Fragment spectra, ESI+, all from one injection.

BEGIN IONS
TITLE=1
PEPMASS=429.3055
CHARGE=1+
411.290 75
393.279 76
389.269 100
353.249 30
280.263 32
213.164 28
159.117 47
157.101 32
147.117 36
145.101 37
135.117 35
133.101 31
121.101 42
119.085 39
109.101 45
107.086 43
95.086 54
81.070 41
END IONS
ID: Low-mass fragments fit 159.117 C12H15+, 157.101 C12H13+, 147.117 C11H15+, 145.101 C11H13+, 135.117 C10H15+, 133.101 C10H13+, 121.101 C9H13+, 119.085 C9H11+, 109.101 C8H13+, 107.086 C8H11+, 95.086 C7H11+, 81.070 C6H9+. tR 4.2 min.

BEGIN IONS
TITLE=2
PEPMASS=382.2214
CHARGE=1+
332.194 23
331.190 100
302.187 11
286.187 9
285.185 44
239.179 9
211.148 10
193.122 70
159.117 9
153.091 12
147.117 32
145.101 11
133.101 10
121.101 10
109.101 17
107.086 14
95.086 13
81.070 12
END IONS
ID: C20H32NO6+; most likely C20H28O6 as [M+NH4]+. No structure assigned. tR 4.2 min.
Assigned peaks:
  285.185 C19H25O2+
  239.179 C18H23+
  193.122 C12H17O2+
  159.117 C12H15+
  153.091 C9H13O2+
  147.117 C11H15+
  145.101 C11H13+
  133.101 C10H13+
  121.101 C9H13+
  109.101 C8H13+
  107.086 C8H11+
  95.086 C7H11+
  81.070 C6H9+

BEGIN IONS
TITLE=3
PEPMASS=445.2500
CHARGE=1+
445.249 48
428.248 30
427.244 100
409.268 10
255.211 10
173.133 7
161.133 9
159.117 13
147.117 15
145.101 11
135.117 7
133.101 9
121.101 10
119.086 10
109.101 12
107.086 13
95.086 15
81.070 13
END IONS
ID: Low-mass fragments fit 173.133 C13H17+, 161.133 C12H17+, 159.117 C12H15+, 147.117 C11H15+, 145.101 C11H13+, 135.117 C10H15+, 133.101 C10H13+, 121.101 C9H13+, 119.086 C9H11+, 109.101 C8H13+, 107.086 C8H11+, 95.086 C7H11+, 81.070 C6H9+. tR 4.2 min.

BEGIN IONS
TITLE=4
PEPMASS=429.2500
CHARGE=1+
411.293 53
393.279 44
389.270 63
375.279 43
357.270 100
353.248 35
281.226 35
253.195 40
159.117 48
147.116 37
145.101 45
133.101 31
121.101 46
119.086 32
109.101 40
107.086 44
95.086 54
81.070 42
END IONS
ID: Low-mass fragments fit 159.117 C12H15+, 145.101 C11H13+, 133.101 C10H13+, 121.101 C9H13+, 119.086 C9H11+, 109.101 C8H13+, 107.086 C8H11+, 95.086 C7H11+, 81.070 C6H9+. tR 4.3 min.

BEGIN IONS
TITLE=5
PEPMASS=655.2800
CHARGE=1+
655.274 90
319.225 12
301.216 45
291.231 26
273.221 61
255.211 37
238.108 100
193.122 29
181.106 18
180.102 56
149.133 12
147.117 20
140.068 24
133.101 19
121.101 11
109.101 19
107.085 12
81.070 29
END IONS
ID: Low-mass fragments fit 149.133 C11H17+, 147.117 C11H15+, 133.101 C10H13+, 121.101 C9H13+, 109.101 C8H13+, 107.085 C8H11+, 81.070 C6H9+. tR 4.3 min.

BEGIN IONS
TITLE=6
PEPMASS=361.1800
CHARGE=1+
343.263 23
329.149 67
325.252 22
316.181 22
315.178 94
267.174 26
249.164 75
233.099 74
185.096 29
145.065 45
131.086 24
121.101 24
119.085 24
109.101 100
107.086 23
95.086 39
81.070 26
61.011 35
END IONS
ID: Tentative composition C21H29O3S+. tR 4.2 min.
Assigned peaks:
  315.178 C20H27OS+
  267.174 C19H23O+
  249.164 C19H21+
  233.099 C14H17OS+
  185.096 C13H13O+
  145.065 C10H9O+
  131.086 C10H11+
  121.101 C9H13+
  119.085 C9H11+
  109.101 C8H13+
  107.086 C8H11+
  95.086 C7H11+
  81.070 C6H9+
  61.011 C2H5S+

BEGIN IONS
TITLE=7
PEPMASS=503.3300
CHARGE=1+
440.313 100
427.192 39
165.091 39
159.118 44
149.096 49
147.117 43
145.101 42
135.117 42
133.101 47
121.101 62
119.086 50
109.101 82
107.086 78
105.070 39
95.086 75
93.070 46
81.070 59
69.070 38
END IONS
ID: Tentative formulas, best first: C29H47N2O3S+ 0.12. Low-mass fragments fit 159.118 C12H15+, 147.117 C11H15+, 145.101 C11H13+, 135.117 C10H15+, 133.101 C10H13+, 119.086 C9H11+, 109.101 C8H13+, 107.086 C8H11+, 105.070 C8H9+, 95.086 C7H11+, 93.070 C7H9+, 81.070 C6H9+, 69.070 C5H9+. tR 4.3 min.

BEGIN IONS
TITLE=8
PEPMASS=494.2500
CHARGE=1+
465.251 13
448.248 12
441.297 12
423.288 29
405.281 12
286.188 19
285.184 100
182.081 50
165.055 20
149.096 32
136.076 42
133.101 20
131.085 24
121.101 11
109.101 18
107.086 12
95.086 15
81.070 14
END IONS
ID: C29H36NO6+; most likely C29H35NO6 as [M+H]+. No structure assigned. tR 4.3 min.
Assigned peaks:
  448.248 C28H34NO4+
  285.184 C19H25O2+
  182.081 C9H12NO3+
  165.055 C9H9O3+
  149.096 C10H13O+
  136.076 C8H10NO+
  133.101 C10H13+
  131.085 C10H11+
  121.101 C9H13+
  109.101 C8H13+
  107.086 C8H11+
  95.086 C7H11+
  81.070 C6H9+

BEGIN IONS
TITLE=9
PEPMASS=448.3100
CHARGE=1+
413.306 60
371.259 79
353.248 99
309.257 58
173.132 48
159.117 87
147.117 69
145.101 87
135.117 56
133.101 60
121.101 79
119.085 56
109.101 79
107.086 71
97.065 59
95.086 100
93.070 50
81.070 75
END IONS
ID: Tentative composition C27H43O5+. The selected precursor is its M+1 isotope peak. tR 4.2 min.

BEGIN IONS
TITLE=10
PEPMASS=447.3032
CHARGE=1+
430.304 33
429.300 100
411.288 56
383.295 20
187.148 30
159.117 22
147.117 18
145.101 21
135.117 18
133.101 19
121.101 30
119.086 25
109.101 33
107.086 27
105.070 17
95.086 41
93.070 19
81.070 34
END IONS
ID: Low-mass fragments fit 159.117 C12H15+, 147.117 C11H15+, 145.101 C11H13+, 135.117 C10H15+, 133.101 C10H13+, 121.101 C9H13+, 119.086 C9H11+, 109.101 C8H13+, 107.086 C8H11+, 105.070 C8H9+, 95.086 C7H11+, 93.070 C7H9+, 81.070 C6H9+. tR 4.3 min.

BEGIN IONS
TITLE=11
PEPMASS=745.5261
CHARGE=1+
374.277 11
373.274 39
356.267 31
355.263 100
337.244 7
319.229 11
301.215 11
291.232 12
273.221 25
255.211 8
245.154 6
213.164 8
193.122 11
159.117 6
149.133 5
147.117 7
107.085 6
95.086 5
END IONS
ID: Low-mass fragments fit 159.117 C12H15+, 149.133 C11H17+, 147.117 C11H15+, 107.085 C8H11+, 95.086 C7H11+. tR 4.3 min.

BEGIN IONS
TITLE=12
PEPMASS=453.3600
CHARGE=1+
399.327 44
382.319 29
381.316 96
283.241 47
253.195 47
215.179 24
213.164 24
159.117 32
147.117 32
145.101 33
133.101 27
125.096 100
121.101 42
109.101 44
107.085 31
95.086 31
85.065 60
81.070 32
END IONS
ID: Tentatively 5beta-Bufol, CC(CCCC(C)(O)CO)C1CCC2C3C(O)CC4CC(O)CCC4(C)C3CC(O)C12C or a related isomer (C27H48O5, [M+H]+). Class: Steroids and steroid derivatives. tR 4.2 min.
Assigned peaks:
  399.327 C27H43O2+
  381.316 C27H41O+
  215.179 C16H23+
  213.164 C16H21+
  159.117 C12H15+
  147.117 C11H15+
  145.101 C11H13+
  133.101 C10H13+
  125.096 C8H13O+
  121.101 C9H13+
  109.101 C8H13+
  107.085 C8H11+
  95.086 C7H11+
  85.065 C5H9O+
  81.070 C6H9+

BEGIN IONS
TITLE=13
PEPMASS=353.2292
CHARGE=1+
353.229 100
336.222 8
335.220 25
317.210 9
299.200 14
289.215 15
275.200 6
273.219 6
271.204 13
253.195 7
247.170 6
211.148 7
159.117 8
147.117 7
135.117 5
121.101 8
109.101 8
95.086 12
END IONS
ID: Tentative composition C20H33O5+. This scan alone may not settle the call. tR 4.2 min.
Assigned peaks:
  353.229 precursor
  335.220 C20H31O4+
  317.210 C20H29O3+
  299.200 C20H27O2+
  289.215 C19H29O2+
  275.200 C18H27O2+
  273.219 C19H29O+
  271.204 C19H27O+
  253.195 C19H25+
  247.170 C16H23O2+
  159.117 C12H15+
  147.117 C11H15+
  135.117 C10H15+
  121.101 C9H13+
  109.101 C8H13+
  95.086 C7H11+

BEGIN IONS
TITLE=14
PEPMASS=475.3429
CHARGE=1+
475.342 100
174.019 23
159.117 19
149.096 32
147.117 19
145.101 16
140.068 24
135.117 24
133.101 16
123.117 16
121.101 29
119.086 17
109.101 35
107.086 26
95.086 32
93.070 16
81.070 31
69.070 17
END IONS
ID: C27H48NaO5+; most likely C27H48O5 as [M+Na]+. No structure assigned. Another ion of the same compound would help confirm this. tR 4.2 min.
Assigned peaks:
  475.342 precursor
  159.117 C12H15+
  149.096 C10H13O+
  147.117 C11H15+
  145.101 C11H13+
  135.117 C10H15+
  133.101 C10H13+
  123.117 C9H15+
  121.101 C9H13+
  119.086 C9H11+
  109.101 C8H13+
  107.086 C8H11+
  95.086 C7H11+
  93.070 C7H9+
  81.070 C6H9+
  69.070 C5H9+

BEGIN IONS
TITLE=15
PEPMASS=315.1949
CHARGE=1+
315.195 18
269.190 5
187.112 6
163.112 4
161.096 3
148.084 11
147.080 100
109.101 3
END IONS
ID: C20H27O3+; most likely C20H26O3 as [M+H]+. No structure assigned. tR 4.2 min.
Assigned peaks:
  315.195 precursor
  269.190 C19H25O+
  187.112 C13H15O+
  163.112 C11H15O+
  147.080 C10H11O+
Chance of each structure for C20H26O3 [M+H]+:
  CC(C)c1ccc2c(c1)C(=O)CC1C(C)(C(=O)O)CCCC21C (0.31)
  C=C(C)c1ccc2c(c1)CCC1C(C)(CCCC1(C)C(=O)O)O2 (0.04)
  12-Oxograndiflorenic acid, C=C1CC23CCC4C(C)(C(=O)O)CCCC4(C)C2=CC(=O)C1C3 (0.03)
  not listed (0.62)

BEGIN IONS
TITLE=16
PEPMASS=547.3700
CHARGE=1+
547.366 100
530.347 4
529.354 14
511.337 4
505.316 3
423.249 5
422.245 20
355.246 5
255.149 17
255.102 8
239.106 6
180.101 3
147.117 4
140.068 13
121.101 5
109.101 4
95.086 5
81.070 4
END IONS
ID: Losses from the precursor: NH3 to 530.347. Low-mass fragments fit 147.117 C11H15+, 121.101 C9H13+, 109.101 C8H13+, 95.086 C7H11+, 81.070 C6H9+. tR 4.2 min.

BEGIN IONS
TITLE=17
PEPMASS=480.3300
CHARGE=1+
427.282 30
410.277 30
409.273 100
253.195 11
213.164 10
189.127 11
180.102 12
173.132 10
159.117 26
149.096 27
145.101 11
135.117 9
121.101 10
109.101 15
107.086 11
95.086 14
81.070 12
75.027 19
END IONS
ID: C27H46NO6+; most likely C27H42O6 as [M+NH4]+. No structure assigned. This scan alone may not settle the call. tR 4.3 min.
Assigned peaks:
  427.282 C27H39O4+
  409.273 C27H37O3+
  253.195 C19H25+
  213.164 C16H21+
  189.127 C13H17O+
  180.102 C10H14NO2+
  173.132 C13H17+
  159.117 C12H15+
  149.096 C10H13O+
  145.101 C11H13+
  135.117 C10H15+
  121.101 C9H13+
  109.101 C8H13+
  107.086 C8H11+
  95.086 C7H11+
  81.070 C6H9+

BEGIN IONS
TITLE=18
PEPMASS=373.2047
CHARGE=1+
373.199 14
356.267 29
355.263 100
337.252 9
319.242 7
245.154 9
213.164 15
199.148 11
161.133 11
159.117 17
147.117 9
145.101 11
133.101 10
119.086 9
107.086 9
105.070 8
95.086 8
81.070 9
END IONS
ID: Low-mass fragments fit 161.133 C12H17+, 159.117 C12H15+, 147.117 C11H15+, 145.101 C11H13+, 133.101 C10H13+, 119.086 C9H11+, 107.086 C8H11+, 105.070 C8H9+, 95.086 C7H11+, 81.070 C6H9+. tR 4.3 min.

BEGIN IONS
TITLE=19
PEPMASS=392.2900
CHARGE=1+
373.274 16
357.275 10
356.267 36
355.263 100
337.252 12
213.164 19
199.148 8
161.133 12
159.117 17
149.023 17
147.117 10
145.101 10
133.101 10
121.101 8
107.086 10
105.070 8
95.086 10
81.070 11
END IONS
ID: Tentative formulas, best first: C22H38N3O3+ 0.84. The first would be C22H37N3O3 as [M+H]+. Under C22H38N3O3+: fragments: 213.164 C16H21+, 199.148 C15H19+, 161.133 C12H17+, 159.117 C12H15+, 149.023 C8H5O3+, 147.117 C11H15+, 145.101 C11H13+, 133.101 C10H13+, 121.101 C9H13+, 107.086 C8H11+, 105.070 C8H9+, 95.086 C7H11+, 81.070 C6H9+. tR 4.3 min.

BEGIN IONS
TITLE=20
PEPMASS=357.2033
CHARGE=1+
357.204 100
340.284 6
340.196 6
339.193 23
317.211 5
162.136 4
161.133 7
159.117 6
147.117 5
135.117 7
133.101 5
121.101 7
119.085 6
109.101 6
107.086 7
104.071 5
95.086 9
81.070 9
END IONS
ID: C20H30NaO4+; most likely C20H30O4 as [M+Na]+. No structure assigned. tR 4.2 min.
Assigned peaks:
  357.204 precursor
  339.193 C20H28NaO3+
  161.133 C12H17+
  159.117 C12H15+
  147.117 C11H15+
  135.117 C10H15+
  133.101 C10H13+
  121.101 C9H13+
  119.085 C9H11+
  109.101 C8H13+
  107.086 C8H11+
  95.086 C7H11+
  81.070 C6H9+

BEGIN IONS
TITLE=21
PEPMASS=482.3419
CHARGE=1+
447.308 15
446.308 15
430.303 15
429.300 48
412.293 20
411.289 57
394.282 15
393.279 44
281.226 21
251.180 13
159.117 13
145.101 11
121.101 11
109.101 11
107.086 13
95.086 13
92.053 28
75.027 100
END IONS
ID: Losses from the precursor: H2O + NH3 to 447.308. Low-mass fragments fit 159.117 C12H15+, 145.101 C11H13+, 121.101 C9H13+, 109.101 C8H13+, 107.086 C8H11+, 95.086 C7H11+. tR 4.2 min.

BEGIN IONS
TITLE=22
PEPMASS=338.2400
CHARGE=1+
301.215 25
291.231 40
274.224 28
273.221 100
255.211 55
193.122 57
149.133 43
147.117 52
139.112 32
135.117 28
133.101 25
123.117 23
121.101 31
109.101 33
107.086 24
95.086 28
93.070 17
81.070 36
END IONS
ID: Low-mass fragments fit 135.117 C10H15+, 133.101 C10H13+, 123.117 C9H15+, 121.101 C9H13+, 109.101 C8H13+, 107.086 C8H11+, 95.086 C7H11+, 93.070 C7H9+, 81.070 C6H9+. tR 4.3 min.

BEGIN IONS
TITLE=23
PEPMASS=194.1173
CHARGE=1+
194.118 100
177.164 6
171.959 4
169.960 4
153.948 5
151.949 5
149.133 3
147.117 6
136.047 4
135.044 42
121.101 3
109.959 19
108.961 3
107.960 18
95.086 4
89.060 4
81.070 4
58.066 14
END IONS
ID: C11H16NO2+; most likely C11H15NO2 as [M+H]+. No structure assigned. tR 4.2 min.

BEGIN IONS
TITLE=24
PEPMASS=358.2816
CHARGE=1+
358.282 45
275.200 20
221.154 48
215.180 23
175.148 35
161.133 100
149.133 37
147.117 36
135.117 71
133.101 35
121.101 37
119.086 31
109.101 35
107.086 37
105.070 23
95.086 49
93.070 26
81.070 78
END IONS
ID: Low-mass fragments fit 161.133 C12H17+, 149.133 C11H17+, 147.117 C11H15+, 135.117 C10H15+, 133.101 C10H13+, 121.101 C9H13+, 119.086 C9H11+, 109.101 C8H13+, 107.086 C8H11+, 105.070 C8H9+, 95.086 C7H11+, 93.070 C7H9+, 81.070 C6H9+. tR 4.3 min.

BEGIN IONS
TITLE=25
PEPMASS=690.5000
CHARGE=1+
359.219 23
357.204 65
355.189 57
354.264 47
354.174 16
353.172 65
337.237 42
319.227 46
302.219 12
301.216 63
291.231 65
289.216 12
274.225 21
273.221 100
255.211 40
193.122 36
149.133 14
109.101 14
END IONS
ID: Tentative composition C40H68NO8+. This scan alone may not settle the call. tR 4.2 min.
Assigned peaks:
  359.219 C22H31O4+
  357.204 C22H29O4+
  355.189 C22H27O4+
  354.264 C20H36NO4+
  353.172 C22H25O4+
  337.237 C20H33O4+
  319.227 C20H31O3+
  301.216 C20H29O2+
  291.231 C19H31O2+
  289.216 C19H29O2+
  273.221 C19H29O+
  255.211 C19H27+
  193.122 C12H17O2+
  149.133 C11H17+
  109.101 C8H13+

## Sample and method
Species: Rattus norvegicus
Instrument: Q Exactive
Material: feces
Title: ONR RatStudy
Tags: Sleep Deprivation
MassIVE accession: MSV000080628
